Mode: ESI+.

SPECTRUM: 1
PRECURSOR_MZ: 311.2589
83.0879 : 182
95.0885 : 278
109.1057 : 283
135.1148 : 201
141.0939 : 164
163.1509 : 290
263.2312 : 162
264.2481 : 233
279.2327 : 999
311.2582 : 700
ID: Ion formula probably C19H35O3+. Some main peaks are unassigned, so the spectrum may be mixed. RT 437 s.

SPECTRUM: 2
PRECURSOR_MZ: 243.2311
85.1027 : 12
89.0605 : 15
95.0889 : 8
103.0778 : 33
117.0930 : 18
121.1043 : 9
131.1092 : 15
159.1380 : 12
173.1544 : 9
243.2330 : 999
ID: The ion is C15H31O2+. A better scan would help confirm this. RT 440 s.

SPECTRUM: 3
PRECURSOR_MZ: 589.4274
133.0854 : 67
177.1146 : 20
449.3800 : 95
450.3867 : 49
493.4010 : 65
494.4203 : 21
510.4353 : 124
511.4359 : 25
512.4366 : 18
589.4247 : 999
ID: The ion is C30H62NaO9+. This ion alone may not settle the call. RT 443 s.

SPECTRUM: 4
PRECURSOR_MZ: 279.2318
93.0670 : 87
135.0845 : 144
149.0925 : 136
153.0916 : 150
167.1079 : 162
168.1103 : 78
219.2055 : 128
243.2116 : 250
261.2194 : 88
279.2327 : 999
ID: The ion is C18H31O2+. A better scan would help confirm this. RT 435 s.

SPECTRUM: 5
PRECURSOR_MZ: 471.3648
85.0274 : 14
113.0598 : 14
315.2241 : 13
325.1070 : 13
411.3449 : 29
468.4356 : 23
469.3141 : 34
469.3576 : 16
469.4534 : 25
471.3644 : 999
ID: Ion formula probably C25H52NaO6+. This ion alone may not settle the call. RT 443 s.

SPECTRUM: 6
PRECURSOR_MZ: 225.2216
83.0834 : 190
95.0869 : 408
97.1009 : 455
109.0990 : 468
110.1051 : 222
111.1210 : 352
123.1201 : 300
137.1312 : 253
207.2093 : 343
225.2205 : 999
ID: The ion is C15H29O+. A better scan would help confirm this. RT 436 s.

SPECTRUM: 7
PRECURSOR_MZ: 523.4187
89.0602 : 175
117.0903 : 137 C6H13O2+
133.0862 : 393
177.1128 : 347
221.1390 : 170
263.2374 : 140 C18H31O+
285.2794 : 286 C18H37O2+
327.1996 : 456 C14H31O8+
329.3055 : 160 C20H41O3+
523.4197 : 999 C28H59O8+ precursor
ID: Likely formula C28H58O8 ([M+H]+, ion C28H59O8+). Likely class: Organooxygen compounds. RT 442 s.
Chance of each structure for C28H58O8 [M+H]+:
- CCCCCCCCCCCCCCOCCOCCOCCOCCOCCOCCOCCO, p=45%
- other, p=55%

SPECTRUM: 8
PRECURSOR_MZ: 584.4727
89.0593 : 50 C4H9O2+
133.0864 : 103 C6H13O3+
177.1087 : 74
197.2250 : 31 C14H29+
371.2226 : 43
523.4244 : 43
567.4424 : 273 C30H63O9+ loss of NH3
568.4493 : 88
569.4548 : 38
584.4694 : 999 C30H66NO9+ precursor
ID: [M+NH4]+ of C30H62O9; a weak lead is CCCCCCCCCCCCCCOCCOCCOCCOCCOCCOCCOCCOCCO or something close to it. A better scan would help confirm this. RT 440 s.
Chance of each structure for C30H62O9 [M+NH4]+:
- CCCCCCCCCCCCCCOCCOCCOCCOCCOCCOCCOCCOCCO, p=62%
- other, p=38%

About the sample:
Organism or sample type: Homo sapiens
Mass spectrometer: maXis
Preparation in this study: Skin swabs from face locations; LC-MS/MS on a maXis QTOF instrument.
Treatment: Colgate facial cleanser
Material: facial skin swab
Time: day 1, 24 hours after first use
Dataset: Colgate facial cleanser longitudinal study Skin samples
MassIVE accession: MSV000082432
